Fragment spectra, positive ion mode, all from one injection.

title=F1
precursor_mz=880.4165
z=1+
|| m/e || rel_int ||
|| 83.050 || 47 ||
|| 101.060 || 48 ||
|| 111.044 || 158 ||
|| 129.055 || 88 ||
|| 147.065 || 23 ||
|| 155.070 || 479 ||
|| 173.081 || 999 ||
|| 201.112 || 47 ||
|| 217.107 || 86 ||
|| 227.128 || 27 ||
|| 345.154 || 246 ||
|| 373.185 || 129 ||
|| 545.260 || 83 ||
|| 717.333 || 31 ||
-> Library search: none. No confident formula. Low-mass fragments fit 155.070 C8H11O3+, 129.055 C6H9O3+, 111.044 C6H7O2+. RT 9.4 min.

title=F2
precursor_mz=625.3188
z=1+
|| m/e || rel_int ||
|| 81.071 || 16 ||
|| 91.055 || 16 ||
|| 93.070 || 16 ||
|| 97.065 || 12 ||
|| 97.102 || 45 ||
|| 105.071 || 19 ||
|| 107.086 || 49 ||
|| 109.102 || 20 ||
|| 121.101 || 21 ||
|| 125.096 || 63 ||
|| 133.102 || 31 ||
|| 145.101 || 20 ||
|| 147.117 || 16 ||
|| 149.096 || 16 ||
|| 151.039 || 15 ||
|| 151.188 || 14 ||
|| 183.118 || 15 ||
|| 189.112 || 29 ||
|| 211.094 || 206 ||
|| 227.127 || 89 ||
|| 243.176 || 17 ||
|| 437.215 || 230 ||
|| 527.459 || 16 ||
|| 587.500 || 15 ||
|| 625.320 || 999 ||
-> Tentative composition C30H50NaO12+. RT 9.5 min.
Annotated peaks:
- m/z 81.071 C6H9+
- m/z 91.055 C7H7+
- m/z 93.070 C7H9+
- m/z 97.065 C6H9O+
- m/z 97.102 C7H13+
- m/z 105.071 C8H9+
- m/z 107.086 C8H11+
- m/z 109.102 C8H13+
- m/z 121.101 C9H13+
- m/z 125.096 C8H13O+
- m/z 133.102 C10H13+
- m/z 145.101 C11H13+
- m/z 147.117 C11H15+
- m/z 149.096 C10H13O+
- m/z 151.039 C8H7O3+
- m/z 189.112 C9H17O4+
- m/z 211.094 C9H16NaO4+
- m/z 437.215 C21H34NaO8+
- m/z 625.320 C30H50NaO12+ precursor

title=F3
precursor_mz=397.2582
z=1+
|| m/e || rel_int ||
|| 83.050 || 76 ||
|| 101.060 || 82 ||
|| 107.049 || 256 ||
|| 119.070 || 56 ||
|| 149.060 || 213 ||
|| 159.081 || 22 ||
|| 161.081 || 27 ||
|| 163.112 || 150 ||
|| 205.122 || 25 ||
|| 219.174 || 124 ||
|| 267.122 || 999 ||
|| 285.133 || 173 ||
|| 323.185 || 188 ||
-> Likely CC(C)(C)c1cc(CCC(=O)OCC(CO)(CO)CO)cc(C(C)(C)C)c1O (C22H36O6, [M+H]+). Confidence 0.71. RT 9.1 min.
Ranked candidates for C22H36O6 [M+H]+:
- CC(C)(C)c1cc(CCC(=O)OCC(CO)(CO)CO)cc(C(C)(C)C)c1O: 71%
- CC(C)(C)c1cc(CCC(=O)C(O)C(CO)(CO)CO)cc(C(C)(C)C)c1O: 3%
- something else: 26%
Annotated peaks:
- m/z 83.050 C5H7O+
- m/z 101.060 C5H9O2+
- m/z 107.049 C7H7O+ hydroxybenzyl
- m/z 119.070 C5H11O3+ (piece *CC(CO)(CO)CO)
- m/z 149.060 C9H9O2+
- m/z 163.112 C11H15O+
- m/z 219.174 C15H23O+ (piece *Cc1cc(C(C)(C)C)c(O)c(C(C)(C)C)c1)
- m/z 267.122 C14H19O5+
- m/z 285.133 C14H21O6+
- m/z 323.185 C18H27O5+

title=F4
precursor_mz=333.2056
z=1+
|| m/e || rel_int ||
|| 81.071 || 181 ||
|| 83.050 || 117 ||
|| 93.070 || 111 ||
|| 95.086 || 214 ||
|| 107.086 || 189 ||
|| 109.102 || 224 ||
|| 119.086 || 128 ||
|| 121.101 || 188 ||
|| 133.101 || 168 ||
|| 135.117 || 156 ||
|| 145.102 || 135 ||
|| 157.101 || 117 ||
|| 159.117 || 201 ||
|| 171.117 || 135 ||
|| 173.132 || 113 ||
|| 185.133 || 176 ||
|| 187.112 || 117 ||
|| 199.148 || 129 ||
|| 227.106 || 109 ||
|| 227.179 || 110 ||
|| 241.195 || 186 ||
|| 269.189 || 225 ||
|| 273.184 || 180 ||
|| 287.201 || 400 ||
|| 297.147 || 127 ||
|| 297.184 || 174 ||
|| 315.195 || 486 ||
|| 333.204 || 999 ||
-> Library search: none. No confident formula. Losses from the precursor: H2O to 315.195, CH2O2 to 287.201, C2H4O2 to 273.184, CH2O2 + H2O to 269.189. Low-mass fragments fit 171.117 C13H15+, 159.117 C12H15+, 157.101 C12H13+, 145.102 C11H13+, 135.117 C10H15+, 133.101 C10H13+, 121.101 C9H13+, 119.086 C9H11+, 109.102 C8H13+, 107.086 C8H11+, 95.086 C7H11+, 93.070 C7H9+. RT 9.5 min.

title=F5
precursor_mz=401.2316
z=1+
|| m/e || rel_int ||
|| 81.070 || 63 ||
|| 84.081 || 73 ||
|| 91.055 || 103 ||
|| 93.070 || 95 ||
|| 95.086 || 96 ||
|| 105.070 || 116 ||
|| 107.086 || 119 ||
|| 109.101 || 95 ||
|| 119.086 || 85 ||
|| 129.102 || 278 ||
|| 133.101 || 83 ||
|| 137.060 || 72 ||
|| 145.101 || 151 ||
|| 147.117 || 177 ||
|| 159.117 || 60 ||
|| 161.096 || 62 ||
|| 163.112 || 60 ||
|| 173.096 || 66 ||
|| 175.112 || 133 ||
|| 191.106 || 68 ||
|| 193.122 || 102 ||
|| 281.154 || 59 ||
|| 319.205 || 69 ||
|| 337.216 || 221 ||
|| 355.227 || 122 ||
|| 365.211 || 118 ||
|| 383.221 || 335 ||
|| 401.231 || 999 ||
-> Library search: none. No confident formula. Losses from the precursor: 2 H2O to 365.211, CH2O2 to 355.227, CH2O2 + H2O to 337.216. Low-mass fragments fit 173.096 C12H13O+, 163.112 C11H15O+, 159.117 C12H15+, 147.117 C11H15+, 145.101 C11H13+, 137.060 C8H9O2+, 133.101 C10H13+, 129.102 C6H13N2O+, 119.086 C9H11+, 109.101 C8H13+, 107.086 C8H11+, 105.070 C8H9+, 95.086 C7H11+, 93.070 C7H9+, 91.055 C7H7+, 84.081 C5H10N+, 81.070 C6H9+. Possible markers: 91.055 (benzyl or tropylium), 84.081 (lysine or pipecolate immonium). RT 9.4 min.

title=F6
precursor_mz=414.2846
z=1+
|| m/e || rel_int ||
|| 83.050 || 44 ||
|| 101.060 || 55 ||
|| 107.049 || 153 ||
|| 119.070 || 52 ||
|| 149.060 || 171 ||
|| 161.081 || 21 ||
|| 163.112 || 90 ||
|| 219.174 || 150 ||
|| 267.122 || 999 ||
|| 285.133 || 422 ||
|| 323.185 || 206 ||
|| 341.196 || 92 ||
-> Ion formula C22H40NO6+; adduct and structure open. Some main peaks are unassigned, so the spectrum may be mixed. RT 9.1 min.

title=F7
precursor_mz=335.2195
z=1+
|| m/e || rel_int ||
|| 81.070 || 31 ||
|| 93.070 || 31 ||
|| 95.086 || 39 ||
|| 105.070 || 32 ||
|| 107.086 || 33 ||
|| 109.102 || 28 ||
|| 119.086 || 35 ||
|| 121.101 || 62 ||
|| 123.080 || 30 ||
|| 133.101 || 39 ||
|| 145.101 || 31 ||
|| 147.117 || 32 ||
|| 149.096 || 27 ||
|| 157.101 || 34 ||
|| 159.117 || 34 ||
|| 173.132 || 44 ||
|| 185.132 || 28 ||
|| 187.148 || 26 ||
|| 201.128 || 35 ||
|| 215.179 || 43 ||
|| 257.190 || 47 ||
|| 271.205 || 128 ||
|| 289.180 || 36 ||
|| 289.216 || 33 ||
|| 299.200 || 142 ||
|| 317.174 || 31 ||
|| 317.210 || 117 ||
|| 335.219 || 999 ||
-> C18H32NaO4+; most likely C18H32O4 as [M+Na]+. No structure assigned. This ion alone may not settle the call. Confidence 0.84. RT 9.2 min.
Annotated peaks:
- m/z 81.070 C6H9+
- m/z 93.070 C7H9+
- m/z 95.086 C7H11+
- m/z 105.070 C8H9+
- m/z 107.086 C8H11+
- m/z 109.102 C8H13+
- m/z 119.086 C9H11+
- m/z 121.101 C9H13+
- m/z 123.080 C8H11O+
- m/z 133.101 C10H13+
- m/z 145.101 C11H13+
- m/z 147.117 C11H15+
- m/z 149.096 C10H13O+
- m/z 157.101 C12H13+
- m/z 159.117 C12H15+
- m/z 173.132 C13H17+
- m/z 257.190 C18H25O+
- m/z 317.210 C18H30NaO3+
- m/z 335.219 C18H32NaO4+ precursor

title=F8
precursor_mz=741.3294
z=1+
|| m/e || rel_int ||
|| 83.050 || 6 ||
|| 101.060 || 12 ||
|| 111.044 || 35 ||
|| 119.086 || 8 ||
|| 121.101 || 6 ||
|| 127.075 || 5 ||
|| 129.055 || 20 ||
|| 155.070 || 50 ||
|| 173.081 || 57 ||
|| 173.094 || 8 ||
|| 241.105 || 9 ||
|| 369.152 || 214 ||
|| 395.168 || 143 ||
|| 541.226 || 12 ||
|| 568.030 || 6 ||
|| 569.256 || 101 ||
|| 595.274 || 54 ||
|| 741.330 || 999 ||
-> C34H54NaO16+; most likely C34H54O16 as [M+Na]+. No structure assigned. This ion alone may not settle the call. Confidence 0.83. RT 9.3 min.
Annotated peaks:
- m/z 101.060 C5H9O2+
- m/z 111.044 C6H7O2+
- m/z 129.055 C6H9O3+
- m/z 155.070 C8H11O3+
- m/z 173.081 C8H13O4+
- m/z 241.105 C10H18NaO5+
- m/z 369.152 C16H26NaO8+
- m/z 395.168 C18H28NaO8+
- m/z 541.226 C24H38NaO12+
- m/z 569.256 C26H42NaO12+
- m/z 595.274 C28H44NaO12+
- m/z 741.330 C34H54NaO16+ precursor

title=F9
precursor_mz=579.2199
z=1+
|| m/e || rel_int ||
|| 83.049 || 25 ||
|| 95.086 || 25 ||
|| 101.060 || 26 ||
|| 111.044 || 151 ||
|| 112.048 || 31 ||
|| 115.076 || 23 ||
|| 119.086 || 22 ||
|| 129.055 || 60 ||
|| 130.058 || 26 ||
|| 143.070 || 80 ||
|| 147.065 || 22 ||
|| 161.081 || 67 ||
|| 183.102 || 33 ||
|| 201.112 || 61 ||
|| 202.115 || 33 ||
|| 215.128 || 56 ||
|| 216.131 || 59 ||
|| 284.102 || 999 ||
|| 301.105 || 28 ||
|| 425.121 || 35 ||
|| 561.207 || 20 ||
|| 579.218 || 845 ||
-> Tentative composition C30H36NaO10+. This ion alone may not settle the call. Confidence 0.60. RT 9.5 min.
Annotated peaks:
- m/z 111.044 C6H7O2+
- m/z 129.055 C6H9O3+
- m/z 143.070 C7H11O3+
- m/z 161.081 C7H13O4+
- m/z 201.112 C10H17O4+
- m/z 215.128 C11H19O4+
- m/z 284.102 C15H17NaO4+•
- m/z 579.218 C30H36NaO10+ precursor

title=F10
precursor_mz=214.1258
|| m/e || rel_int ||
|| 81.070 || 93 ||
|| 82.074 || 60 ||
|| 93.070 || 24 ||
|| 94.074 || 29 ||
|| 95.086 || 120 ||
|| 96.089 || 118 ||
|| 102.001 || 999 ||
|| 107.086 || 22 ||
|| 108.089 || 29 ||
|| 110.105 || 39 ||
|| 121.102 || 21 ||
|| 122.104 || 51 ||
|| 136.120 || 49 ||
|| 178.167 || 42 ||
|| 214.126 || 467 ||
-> Likely Octhilinone, CCCCCCCCn1sccc1=O (C11H19NOS, [M+H]+). Confidence 0.90. RT 9.3 min.
Ranked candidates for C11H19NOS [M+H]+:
- Octhilinone, CCCCCCCCn1sccc1=O: 90%
- something else: 10%
Annotated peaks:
- m/z 81.070 C6H9+
- m/z 95.086 C7H11+
- m/z 102.001 C3H4NOS+
- m/z 214.126 C11H20NOS+ precursor

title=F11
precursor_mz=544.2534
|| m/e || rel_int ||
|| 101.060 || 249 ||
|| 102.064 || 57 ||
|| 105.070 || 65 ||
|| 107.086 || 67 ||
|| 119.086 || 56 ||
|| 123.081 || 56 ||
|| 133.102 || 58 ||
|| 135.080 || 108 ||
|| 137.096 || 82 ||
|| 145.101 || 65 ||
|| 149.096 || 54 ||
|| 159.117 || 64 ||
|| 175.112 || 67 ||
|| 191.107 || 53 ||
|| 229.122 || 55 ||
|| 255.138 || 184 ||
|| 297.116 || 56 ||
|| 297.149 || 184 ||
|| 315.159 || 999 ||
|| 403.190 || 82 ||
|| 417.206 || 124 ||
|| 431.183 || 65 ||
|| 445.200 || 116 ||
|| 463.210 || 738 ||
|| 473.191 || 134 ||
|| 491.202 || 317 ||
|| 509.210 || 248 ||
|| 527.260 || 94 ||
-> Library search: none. No confident formula. Low-mass fragments fit 159.117 C12H15+, 149.096 C10H13O+, 137.096 C9H13O+, 135.080 C9H11O+, 133.102 C10H13+, 123.081 C8H11O+, 119.086 C9H11+, 107.086 C8H11+, 105.070 C8H9+, 101.060 C5H9O2+. RT 9.3 min.

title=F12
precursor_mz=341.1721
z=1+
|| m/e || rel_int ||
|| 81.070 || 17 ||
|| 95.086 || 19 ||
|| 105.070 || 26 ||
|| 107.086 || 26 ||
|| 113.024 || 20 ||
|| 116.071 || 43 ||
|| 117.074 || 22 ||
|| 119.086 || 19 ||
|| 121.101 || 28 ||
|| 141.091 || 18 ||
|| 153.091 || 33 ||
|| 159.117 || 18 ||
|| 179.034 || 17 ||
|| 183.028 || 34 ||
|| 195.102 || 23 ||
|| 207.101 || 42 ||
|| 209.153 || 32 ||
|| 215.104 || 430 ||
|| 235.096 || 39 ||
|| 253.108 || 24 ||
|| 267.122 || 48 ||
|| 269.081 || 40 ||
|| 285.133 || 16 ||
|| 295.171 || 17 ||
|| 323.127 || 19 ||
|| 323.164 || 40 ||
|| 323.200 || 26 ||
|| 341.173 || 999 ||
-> C19H26NaO4+; most likely C19H26O4 as [M+Na]+. No structure assigned. Confidence 0.86. RT 9.3 min.
Annotated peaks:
- m/z 95.086 C7H11+
- m/z 105.070 C8H9+
- m/z 107.086 C8H11+
- m/z 113.024 C5H5O3+
- m/z 119.086 C9H11+
- m/z 121.101 C9H13+
- m/z 141.091 C8H13O2+
- m/z 153.091 C9H13O2+
- m/z 159.117 C12H15+
- m/z 195.102 C11H15O3+
- m/z 207.101 C12H15O3+
- m/z 215.104 C12H16NaO2+
- m/z 235.096 C13H15O4+
- m/z 341.173 C19H26NaO4+ precursor

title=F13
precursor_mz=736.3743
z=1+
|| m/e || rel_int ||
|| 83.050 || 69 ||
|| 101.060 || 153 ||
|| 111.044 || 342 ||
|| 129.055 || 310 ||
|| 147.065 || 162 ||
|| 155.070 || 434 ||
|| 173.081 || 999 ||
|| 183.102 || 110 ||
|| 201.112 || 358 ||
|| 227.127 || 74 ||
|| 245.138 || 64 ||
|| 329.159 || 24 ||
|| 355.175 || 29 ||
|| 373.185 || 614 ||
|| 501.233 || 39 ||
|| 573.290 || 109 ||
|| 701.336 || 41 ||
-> C34H58NO16+; most likely C34H54O16 as [M+NH4]+. No structure assigned. Likely class: Carboxylic acids and derivatives. Confidence 0.90. RT 9.3 min.
Annotated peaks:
- m/z 83.050 C5H7O+
- m/z 101.060 C5H9O2+
- m/z 111.044 C6H7O2+
- m/z 129.055 C6H9O3+
- m/z 147.065 C6H11O4+
- m/z 155.070 C8H11O3+
- m/z 173.081 C8H13O4+
- m/z 183.102 C10H15O3+
- m/z 201.112 C10H17O4+
- m/z 227.127 C12H19O4+
- m/z 245.138 C12H21O5+
- m/z 373.185 C18H29O8+
- m/z 573.290 C28H45O12+

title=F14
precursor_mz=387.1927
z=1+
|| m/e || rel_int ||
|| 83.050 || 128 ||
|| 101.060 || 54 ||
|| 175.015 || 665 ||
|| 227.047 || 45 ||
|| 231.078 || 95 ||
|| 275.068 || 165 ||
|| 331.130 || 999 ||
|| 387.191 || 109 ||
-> Tentative composition C21H27N2O5+. Confidence 0.75. RT 9.4 min.
Annotated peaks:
- m/z 83.050 C5H7O+
- m/z 101.060 C5H9O2+
- m/z 275.068 C13H11N2O5+
- m/z 331.130 C17H19N2O5+
- m/z 387.191 C21H27N2O5+ precursor

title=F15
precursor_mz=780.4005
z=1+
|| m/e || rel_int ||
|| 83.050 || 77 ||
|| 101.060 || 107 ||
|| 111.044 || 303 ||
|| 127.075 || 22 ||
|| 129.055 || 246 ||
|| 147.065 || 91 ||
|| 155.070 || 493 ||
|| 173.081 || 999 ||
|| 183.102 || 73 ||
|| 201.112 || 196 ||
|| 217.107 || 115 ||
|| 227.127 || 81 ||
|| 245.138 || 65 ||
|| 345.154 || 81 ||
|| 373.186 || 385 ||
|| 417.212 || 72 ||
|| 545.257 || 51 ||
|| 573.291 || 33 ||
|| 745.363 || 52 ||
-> C36H62NO17+; most likely C36H58O17 as [M+NH4]+. No structure assigned. Confidence 0.81. RT 9.3 min.
Annotated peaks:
- m/z 83.050 C5H7O+
- m/z 101.060 C5H9O2+
- m/z 111.044 C6H7O2+
- m/z 129.055 C6H9O3+
- m/z 147.065 C6H11O4+
- m/z 155.070 C8H11O3+
- m/z 173.081 C8H13O4+
- m/z 183.102 C10H15O3+
- m/z 201.112 C10H17O4+
- m/z 217.107 C10H17O5+
- m/z 227.127 C12H19O4+
- m/z 245.138 C12H21O5+
- m/z 345.154 C16H25O8+
- m/z 373.186 C18H29O8+
- m/z 417.212 C20H33O9+
- m/z 745.363 C36H57O16+

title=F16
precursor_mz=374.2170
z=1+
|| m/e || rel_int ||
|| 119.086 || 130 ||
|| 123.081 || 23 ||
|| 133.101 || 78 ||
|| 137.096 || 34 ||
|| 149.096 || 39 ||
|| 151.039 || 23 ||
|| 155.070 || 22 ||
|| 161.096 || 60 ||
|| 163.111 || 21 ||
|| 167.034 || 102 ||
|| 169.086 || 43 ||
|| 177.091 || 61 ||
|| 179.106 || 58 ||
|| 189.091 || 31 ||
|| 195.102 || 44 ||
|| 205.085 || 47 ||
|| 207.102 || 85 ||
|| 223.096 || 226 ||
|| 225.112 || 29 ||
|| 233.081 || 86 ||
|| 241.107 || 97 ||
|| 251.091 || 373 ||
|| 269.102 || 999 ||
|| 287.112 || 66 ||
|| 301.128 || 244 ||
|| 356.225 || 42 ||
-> C18H32NO7+; most likely C18H28O7 as [M+NH4]+. No structure assigned. Some main peaks are unassigned, so the spectrum may be mixed. RT 9.1 min.

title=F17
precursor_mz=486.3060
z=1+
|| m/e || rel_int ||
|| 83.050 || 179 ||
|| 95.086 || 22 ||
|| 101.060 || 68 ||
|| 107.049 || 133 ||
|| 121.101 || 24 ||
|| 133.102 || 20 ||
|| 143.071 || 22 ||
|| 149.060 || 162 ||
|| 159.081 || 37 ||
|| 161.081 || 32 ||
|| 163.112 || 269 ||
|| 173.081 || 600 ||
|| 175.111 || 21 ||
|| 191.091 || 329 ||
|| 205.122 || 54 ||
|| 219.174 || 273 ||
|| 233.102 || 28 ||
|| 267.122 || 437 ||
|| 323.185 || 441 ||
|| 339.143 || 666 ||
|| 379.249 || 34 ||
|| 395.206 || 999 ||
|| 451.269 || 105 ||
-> C25H44NO8+; most likely C25H40O8 as [M+NH4]+. No structure assigned. Confidence 0.78. RT 9.2 min.
Annotated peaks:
- m/z 83.050 C5H7O+
- m/z 101.060 C5H9O2+
- m/z 107.049 C7H7O+
- m/z 149.060 C9H9O2+
- m/z 163.112 C11H15O+
- m/z 173.081 C8H13O4+
- m/z 191.091 C8H15O5+
- m/z 205.122 C13H17O2+
- m/z 219.174 C15H23O+
- m/z 267.122 C14H19O5+
- m/z 323.185 C18H27O5+
- m/z 451.269 C25H39O7+

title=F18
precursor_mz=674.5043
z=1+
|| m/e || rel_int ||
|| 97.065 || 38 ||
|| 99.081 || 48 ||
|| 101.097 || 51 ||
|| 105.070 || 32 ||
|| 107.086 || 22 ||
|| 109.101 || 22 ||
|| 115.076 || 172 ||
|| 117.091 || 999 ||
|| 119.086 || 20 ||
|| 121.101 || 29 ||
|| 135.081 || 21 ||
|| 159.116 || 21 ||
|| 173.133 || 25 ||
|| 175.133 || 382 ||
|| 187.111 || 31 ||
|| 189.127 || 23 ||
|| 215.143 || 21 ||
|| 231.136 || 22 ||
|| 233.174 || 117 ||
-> [M+NH4]+ of C33H68O12; best candidate, uncertain: PPG (11), CC(O)COC(C)COC(C)COC(C)COC(C)COC(C)COC(C)COC(C)COC(C)COC(C)COC(C)CO. Confidence 0.70. RT 9.4 min.
Ranked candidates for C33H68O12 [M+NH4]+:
- PPG (11), CC(O)COC(C)COC(C)COC(C)COC(C)COC(C)COC(C)COC(C)COC(C)COC(C)COC(C)CO: 70%
- something else: 30%
Annotated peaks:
- m/z 99.081 C6H11O+
- m/z 101.097 C6H13O+
- m/z 115.076 C6H11O2+
- m/z 117.091 C6H13O2+
- m/z 175.133 C9H19O3+

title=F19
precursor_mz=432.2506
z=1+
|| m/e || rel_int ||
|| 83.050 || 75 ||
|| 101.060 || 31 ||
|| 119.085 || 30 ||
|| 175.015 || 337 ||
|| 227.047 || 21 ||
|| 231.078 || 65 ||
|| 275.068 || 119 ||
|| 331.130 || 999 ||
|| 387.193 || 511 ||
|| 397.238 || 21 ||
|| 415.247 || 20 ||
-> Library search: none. Tentative formulas, best first: C21H39NO6P+ (85% of fragment height). Losses from the precursor: C2H7N to 387.193. Low-mass fragments fit 83.050 C5H7O+. RT 9.4 min.

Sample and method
Source given for the study: environmental samples
Acquired on: Q Exactive
Preparation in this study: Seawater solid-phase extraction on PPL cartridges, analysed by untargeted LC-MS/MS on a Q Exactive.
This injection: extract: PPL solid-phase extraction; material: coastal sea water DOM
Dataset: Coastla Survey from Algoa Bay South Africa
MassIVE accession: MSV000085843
